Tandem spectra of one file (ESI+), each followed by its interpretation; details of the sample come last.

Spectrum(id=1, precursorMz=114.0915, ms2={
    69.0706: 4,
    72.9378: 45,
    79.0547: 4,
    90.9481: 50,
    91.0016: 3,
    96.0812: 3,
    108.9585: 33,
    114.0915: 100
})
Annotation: Ion formula probably C6H12NO+. Much of the strong signal is not assigned to this ion. Eluted at 23.8 min.

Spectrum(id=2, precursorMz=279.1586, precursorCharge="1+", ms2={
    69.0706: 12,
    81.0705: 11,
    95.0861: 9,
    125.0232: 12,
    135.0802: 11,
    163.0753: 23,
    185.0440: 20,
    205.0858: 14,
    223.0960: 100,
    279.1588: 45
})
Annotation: Likely formula C16H22O4 ([M+H]+, ion C16H23O4+). Eluted at 23.8 min.

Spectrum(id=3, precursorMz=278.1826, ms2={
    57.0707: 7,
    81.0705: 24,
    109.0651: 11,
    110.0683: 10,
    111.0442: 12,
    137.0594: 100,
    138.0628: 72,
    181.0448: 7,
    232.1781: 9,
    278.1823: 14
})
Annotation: [M+H]+ of C17H24O3; a weak lead is shogaol, CCCCCC=CC(=O)CCc1ccc(O)c(OC)c1 or something close to it. Likely class: Phenols. What was isolated is the M+1 isotope of that ion. (p = 0.60). Eluted at 23.8 min.

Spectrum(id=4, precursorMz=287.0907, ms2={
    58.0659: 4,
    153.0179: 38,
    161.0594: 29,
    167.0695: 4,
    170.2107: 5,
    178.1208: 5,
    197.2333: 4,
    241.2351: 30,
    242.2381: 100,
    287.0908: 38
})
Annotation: Ion formula probably C16H15O5+. Eluted at 23.9 min.

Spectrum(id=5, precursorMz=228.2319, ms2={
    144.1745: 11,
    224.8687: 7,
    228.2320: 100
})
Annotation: Composition C14H30NO+; not identified further. A better scan would help confirm this. (p = 0.94). Eluted at 24.0 min.
Peak formulas, by exact mass: 144.1745 C9H22N+; 228.2320 C14H30NO+ (precursor)

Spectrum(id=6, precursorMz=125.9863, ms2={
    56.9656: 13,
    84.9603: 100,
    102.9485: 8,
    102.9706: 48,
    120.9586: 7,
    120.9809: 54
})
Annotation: Reads as inorganic or metal-containing ion. (p = 0.80). Eluted at 24.0 min.

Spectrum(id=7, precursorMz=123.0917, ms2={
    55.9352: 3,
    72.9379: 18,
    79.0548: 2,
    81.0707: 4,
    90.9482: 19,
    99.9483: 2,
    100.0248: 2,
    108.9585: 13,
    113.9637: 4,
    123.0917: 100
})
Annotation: Reads as inorganic or metal-containing ion. A better scan would help confirm this. (p = 0.75). Eluted at 24.1 min.

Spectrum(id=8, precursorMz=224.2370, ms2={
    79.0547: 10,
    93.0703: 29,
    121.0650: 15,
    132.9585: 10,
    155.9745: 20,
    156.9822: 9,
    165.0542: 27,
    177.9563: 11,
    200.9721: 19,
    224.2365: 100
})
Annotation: Not annotated. Eluted at 24.1 min.

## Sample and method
Acquired on: Q Exactive
Method: iterative inclusion list acquisition
Material: sewage sludge
Title: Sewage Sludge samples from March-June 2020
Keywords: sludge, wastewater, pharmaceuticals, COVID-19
